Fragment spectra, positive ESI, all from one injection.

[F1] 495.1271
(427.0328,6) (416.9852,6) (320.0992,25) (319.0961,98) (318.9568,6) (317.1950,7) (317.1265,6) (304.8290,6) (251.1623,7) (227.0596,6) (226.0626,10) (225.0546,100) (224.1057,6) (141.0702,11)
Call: Tentative formulas, best first: C16H30N2NaO10P2+, score 0.59. Top candidate: [M+Na]+ of C16H30N2O10P2. Assuming C16H30N2NaO10P2+: assigned ions: 319.0961 C12H21N2O4P2+, 251.1623 C13H24NaO3+, 224.1057 C15H14NO+. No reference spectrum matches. Elutes at 208 s.

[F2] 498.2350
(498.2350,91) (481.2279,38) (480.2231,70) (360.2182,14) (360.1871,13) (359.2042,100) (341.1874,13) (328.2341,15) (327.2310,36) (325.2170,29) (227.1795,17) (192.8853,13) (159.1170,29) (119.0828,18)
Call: Mass differences fit H2O to 480.2231. By mass alone: 159.1170 C12H15+. No confident formula. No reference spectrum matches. Elutes at 247 s.

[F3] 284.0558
(284.0548,100)[C10H13F3NO3S+ precursor] (266.2548,10) (220.0619,6) (207.0996,6) (206.0755,9) (205.0715,73)[C9H10F3NO+•] (203.0274,6) (177.1345,7) (151.1138,6) (136.0732,31) (127.0463,9) (123.0599,6)[C8H8F+] (85.0323,6) (80.9484,6)
Call: Ion C10H13F3NO3S+, likely [M+H]+ of C10H12F3NO3S; structure open. Likely class: Pyridines and derivatives. A better scan would help confirm this. Elutes at 158 s.
Ranked candidates for C10H12F3NO3S [M+H]+: Cc1c(OCC(F)(F)F)ccnc1CS(C)(=O)=O: 0.45; Cc1c(OCC(F)(F)F)ccnc1CS(=O)CO: 0.07; not listed: 0.48

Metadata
Organism or sample type: Homo sapiens
Mass spectrometer: maXis 4G
Preparation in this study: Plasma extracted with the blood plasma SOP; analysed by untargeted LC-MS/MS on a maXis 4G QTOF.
Clinical group: liver cirrhosis
Material: blood plasma
Project: Nobel twin study blood plasma
